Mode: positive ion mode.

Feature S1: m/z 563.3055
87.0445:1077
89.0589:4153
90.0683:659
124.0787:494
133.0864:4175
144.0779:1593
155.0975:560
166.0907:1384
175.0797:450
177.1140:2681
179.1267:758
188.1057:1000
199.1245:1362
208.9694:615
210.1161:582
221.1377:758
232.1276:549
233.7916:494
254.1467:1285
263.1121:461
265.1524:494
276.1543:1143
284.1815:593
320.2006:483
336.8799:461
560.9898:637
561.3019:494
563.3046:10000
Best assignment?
Best ion formula, uncertain: C25H48NaO12+. Another ion of the same compound would help confirm this. It comes off at 232 s.

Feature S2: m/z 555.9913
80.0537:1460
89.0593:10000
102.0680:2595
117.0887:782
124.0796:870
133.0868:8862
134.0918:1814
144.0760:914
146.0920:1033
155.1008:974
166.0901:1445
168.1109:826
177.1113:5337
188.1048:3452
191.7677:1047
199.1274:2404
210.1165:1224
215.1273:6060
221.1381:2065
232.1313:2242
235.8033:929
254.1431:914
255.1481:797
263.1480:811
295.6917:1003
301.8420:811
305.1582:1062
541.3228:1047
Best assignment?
By mass alone: 146.0920 C5H12N3O2+, 144.0760 C5H10N3O2+, 133.0868 C6H13O3+, 89.0593 C4H9O2+. No confident formula. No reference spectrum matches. It comes off at 232 s.

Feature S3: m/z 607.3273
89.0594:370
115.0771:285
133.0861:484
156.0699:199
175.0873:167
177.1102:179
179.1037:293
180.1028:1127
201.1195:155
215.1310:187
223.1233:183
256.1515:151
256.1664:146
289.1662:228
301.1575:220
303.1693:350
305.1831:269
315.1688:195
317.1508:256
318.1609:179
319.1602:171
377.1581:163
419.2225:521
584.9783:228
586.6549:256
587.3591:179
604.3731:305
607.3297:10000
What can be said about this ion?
Best ion formula, uncertain: C27H52NaO13+. Another ion of the same compound would help confirm this. It comes off at 233 s.

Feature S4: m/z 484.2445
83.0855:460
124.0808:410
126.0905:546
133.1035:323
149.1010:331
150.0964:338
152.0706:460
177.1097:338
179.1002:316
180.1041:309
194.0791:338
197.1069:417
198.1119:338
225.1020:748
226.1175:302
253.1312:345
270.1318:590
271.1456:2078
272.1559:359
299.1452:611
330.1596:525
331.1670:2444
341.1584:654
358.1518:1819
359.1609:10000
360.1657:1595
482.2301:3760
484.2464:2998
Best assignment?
Ion C26H34N3O6+, likely [M+H]+ of C26H33N3O6; structure open. A better scan would help confirm this. (p = 0.72). It comes off at 236 s.
Assigned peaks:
- 83.0855 = C6H11+
- 126.0905 = C7H12NO+
- 152.0706 = C8H10NO2+
- 197.1069 = C13H13N2+
- 225.1020 = C14H13N2O+
- 271.1456 = C16H19N2O2+
- 331.1670 = C18H23N2O4+
- 358.1518 = C19H22N2O5+•
- 359.1609 = C19H23N2O5+
- 484.2464 = precursor

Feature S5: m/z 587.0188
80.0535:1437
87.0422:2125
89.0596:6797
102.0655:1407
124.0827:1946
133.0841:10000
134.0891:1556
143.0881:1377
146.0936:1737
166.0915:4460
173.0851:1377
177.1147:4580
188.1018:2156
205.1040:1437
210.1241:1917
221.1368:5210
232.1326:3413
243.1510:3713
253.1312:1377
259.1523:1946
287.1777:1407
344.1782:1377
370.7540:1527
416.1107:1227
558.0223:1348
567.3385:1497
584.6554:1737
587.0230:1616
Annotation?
By mass alone: 102.0655 C3H8N3O+, 89.0596 C4H9O2+. No confident formula. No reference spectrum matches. It comes off at 236 s.

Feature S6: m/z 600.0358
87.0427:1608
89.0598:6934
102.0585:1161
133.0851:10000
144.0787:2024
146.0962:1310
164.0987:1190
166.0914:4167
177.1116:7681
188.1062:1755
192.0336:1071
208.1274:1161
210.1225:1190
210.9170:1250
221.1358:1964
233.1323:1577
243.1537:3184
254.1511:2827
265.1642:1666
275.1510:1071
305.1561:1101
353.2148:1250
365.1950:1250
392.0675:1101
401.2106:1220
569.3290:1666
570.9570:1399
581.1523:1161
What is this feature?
By mass alone: 146.0962 C10H12N+, 89.0598 C4H9O2+. No confident formula. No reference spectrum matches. It comes off at 236 s.

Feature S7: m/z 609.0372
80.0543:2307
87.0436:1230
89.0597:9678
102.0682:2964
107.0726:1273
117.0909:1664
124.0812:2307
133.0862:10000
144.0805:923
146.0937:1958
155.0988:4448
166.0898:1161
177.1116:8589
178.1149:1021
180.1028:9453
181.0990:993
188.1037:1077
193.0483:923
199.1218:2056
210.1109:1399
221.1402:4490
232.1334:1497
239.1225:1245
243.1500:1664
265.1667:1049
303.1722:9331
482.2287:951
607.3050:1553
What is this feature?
By mass alone: 144.0805 C10H10N+, 89.0597 C4H9O2+, 87.0436 C4H7O2+. No confident formula. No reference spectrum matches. It comes off at 237 s.

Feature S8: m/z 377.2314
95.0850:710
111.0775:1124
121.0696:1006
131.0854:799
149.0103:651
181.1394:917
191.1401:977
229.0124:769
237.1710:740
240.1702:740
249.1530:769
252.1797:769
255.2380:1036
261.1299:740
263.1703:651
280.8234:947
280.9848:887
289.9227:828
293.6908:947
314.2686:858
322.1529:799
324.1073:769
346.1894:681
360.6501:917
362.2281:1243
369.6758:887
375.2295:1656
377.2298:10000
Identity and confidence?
Best ion formula, uncertain: C20H34NaO5+. A better scan would help confirm this. It comes off at 239 s.

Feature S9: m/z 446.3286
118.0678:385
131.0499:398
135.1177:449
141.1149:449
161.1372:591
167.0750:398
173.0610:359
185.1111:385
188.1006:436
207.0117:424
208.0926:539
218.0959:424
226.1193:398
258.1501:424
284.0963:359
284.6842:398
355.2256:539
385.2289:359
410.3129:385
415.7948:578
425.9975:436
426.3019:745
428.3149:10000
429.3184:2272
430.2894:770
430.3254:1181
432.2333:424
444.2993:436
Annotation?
Ion formula C27H44NO4+; adduct and structure open. A better scan would help confirm this. (p = 0.96). It comes off at 239 s.
Assigned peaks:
- 135.1177 = C10H15+
- 218.0959 = C16H12N+
- 258.1501 = C16H20NO2+
- 428.3149 = C27H42NO3+ (H2O lost)

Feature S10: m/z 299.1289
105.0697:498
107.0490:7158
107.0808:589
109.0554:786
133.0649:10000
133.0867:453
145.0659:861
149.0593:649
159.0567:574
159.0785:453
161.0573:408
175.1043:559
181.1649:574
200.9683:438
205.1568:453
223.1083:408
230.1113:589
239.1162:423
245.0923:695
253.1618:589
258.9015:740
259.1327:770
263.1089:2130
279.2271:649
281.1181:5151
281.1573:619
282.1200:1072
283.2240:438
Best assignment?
Likely Enterolactone, O=C1OCC(Cc2cccc(O)c2)C1Cc1cccc(O)c1 (C18H18O4, [M+H]+). Likely class: Furanoid lignans. (p = 0.85). It comes off at 240 s.
Assigned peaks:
- 105.0697 = C8H9+
- 107.0490 = C7H7O+ (*Cc1cccc(O)c1)
- 133.0649 = C9H9O+
- 145.0659 = C10H9O+
- 149.0593 = C9H9O2+
- 281.1181 = C18H17O3+ (H2O lost)
Structure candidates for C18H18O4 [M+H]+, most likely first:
- Enterolactone, O=C1OCC(Cc2cccc(O)c2)C1Cc1cccc(O)c1 (0.85)
- other (0.15)

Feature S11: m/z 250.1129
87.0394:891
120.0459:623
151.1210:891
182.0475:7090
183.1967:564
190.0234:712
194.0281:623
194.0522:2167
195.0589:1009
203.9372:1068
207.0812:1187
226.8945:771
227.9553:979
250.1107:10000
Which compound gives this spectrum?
Best ion formula, uncertain: C11H16N5S+. Possibly formed in the source. It comes off at 242 s.

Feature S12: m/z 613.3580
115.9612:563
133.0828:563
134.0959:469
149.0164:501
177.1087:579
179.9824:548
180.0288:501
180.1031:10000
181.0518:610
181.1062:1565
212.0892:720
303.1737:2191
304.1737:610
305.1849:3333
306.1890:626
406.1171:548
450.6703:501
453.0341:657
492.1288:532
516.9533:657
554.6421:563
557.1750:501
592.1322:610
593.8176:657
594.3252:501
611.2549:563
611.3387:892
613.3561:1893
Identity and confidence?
Best ion formula, uncertain: C33H49N4O7+. A better scan would help confirm this. (p = 0.78). It comes off at 244 s.
Assigned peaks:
- 134.0959 = C9H12N+
- 180.0288 = C8H6NO4+
- 180.1031 = C10H14NO2+
- 303.1737 = C22H23O+
- 305.1849 = C17H25N2O3+
- 613.3561 = precursor

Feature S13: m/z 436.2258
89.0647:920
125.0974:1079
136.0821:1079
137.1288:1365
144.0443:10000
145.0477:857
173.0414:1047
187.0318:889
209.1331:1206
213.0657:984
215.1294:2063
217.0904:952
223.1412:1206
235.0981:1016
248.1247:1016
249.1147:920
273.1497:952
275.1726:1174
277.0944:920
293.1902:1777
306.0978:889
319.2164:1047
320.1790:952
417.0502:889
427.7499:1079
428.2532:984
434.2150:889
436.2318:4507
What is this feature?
Best ion formula, uncertain: C25H30N3O4+. A better scan would help confirm this. (p = 0.76). It comes off at 246 s.
Assigned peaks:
- 144.0443 = C9H6NO+
- 209.1331 = C16H17+
- 213.0657 = C12H9N2O2+
- 215.1294 = C11H19O4+
- 235.0981 = C13H15O4+
- 273.1497 = C17H21O3+
- 293.1902 = C21H25O+
- 319.2164 = C22H27N2+

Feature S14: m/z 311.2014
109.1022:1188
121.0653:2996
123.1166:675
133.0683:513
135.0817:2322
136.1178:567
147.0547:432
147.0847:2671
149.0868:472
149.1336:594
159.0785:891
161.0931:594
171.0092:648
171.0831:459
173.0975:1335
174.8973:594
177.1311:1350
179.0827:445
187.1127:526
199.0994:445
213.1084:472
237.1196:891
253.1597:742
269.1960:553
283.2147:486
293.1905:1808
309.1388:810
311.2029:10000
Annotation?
Ion formula C21H27O2+; adduct and structure open. Possibly formed in the source. It comes off at 248 s.

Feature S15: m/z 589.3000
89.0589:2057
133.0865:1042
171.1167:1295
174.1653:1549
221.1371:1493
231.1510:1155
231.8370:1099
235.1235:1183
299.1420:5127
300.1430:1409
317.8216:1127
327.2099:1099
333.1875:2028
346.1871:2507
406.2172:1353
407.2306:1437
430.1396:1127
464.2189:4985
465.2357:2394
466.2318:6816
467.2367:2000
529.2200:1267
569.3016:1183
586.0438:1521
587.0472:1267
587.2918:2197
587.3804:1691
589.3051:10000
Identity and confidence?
Ion C33H41N4O6+, likely [M+H]+ of C33H40N4O6; structure open. Likely class: Tetrapyrroles and derivatives. A better scan would help confirm this. (p = 0.78). It comes off at 250 s.
Assigned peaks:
- 171.1167 = C13H15+
- 235.1235 = C16H15N2+
- 327.2099 = C25H27+
- 406.2172 = C29H28NO+
- 407.2306 = C20H31N4O5+
- 430.1396 = C24H20N3O5+
- 464.2189 = C26H30N3O5+
- 466.2318 = C26H32N3O5+
- 529.2200 = C30H31N3O6+•
- 589.3051 = precursor
Structure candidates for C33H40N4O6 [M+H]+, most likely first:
- C=CC1=C(C)C(CC2=NC(=Cc3[nH]c(CC4NC(=O)C(C)=C4CC)c(C)c3CCC(=O)O)C(CCC(=O)O)=C2C)NC1=O (0.15)
- CCC1=C(C)C(C=c2[nH]c(=Cc3[nH]c(CC4NC(=O)C(C)=C4CC)c(C)c3CCC(=O)O)c(CCC(=O)O)c2C)=NC1=O (0.03)
- other (0.82)

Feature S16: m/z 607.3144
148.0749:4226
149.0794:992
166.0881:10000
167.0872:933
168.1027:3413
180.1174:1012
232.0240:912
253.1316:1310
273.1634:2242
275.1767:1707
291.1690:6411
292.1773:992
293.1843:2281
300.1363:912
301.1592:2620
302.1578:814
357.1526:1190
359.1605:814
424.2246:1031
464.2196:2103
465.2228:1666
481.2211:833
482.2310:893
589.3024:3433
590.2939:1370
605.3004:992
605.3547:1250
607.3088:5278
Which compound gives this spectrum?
Losses from the precursor: H2O to 589.3024. No confident formula. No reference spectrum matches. It comes off at 254 s.

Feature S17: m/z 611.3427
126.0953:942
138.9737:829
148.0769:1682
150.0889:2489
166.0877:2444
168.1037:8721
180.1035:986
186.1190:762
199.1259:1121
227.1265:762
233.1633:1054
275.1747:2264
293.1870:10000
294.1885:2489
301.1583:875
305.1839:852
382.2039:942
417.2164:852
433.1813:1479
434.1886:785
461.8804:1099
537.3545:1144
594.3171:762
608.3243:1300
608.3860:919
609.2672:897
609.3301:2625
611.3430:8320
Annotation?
Ion C33H47N4O7+, likely [M+H]+ of C33H46N4O7; structure open. It comes off at 257 s.

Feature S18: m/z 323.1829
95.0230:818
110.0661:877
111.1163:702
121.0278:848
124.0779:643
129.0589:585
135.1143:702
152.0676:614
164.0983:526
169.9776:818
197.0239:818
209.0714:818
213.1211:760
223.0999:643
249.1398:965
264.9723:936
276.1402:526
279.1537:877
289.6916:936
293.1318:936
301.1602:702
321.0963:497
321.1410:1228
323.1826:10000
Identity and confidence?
Best ion formula, uncertain: C16H28NaO5+. Another ion of the same compound would help confirm this. It comes off at 261 s.

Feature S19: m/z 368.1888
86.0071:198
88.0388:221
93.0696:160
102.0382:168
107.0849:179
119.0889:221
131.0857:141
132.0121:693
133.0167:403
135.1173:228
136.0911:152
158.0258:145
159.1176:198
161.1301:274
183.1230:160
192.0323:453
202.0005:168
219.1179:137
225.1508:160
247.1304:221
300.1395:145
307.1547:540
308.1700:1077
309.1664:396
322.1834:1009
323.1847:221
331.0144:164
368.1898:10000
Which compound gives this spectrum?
Best ion formula, uncertain: C19H30NO4S+. A better scan would help confirm this. (p = 0.86). It comes off at 265 s.
Assigned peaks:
- 93.0696 = C7H9+
- 107.0849 = C8H11+
- 119.0889 = C6H15S+
- 131.0857 = C10H11+
- 135.1173 = C10H15+
- 159.1176 = C12H15+
- 192.0323 = C6H10NO4S+
- 219.1179 = C17H15+
- 225.1508 = C16H19N+•
- 300.1395 = C15H24O4S+•
- 308.1700 = C17H26NO2S+ (C2H4O2 lost)
- 322.1834 = C18H28NO2S+ (CH2O2 lost)
- 368.1898 = precursor

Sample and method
Sample origin: Homo sapiens
MS platform: maXis impact HD
Study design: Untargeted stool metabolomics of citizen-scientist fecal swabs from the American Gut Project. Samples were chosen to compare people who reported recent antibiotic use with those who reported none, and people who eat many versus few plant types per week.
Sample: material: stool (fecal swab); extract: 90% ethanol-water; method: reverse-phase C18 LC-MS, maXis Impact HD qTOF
Project: American Gut Phase 1 - Metabolomics
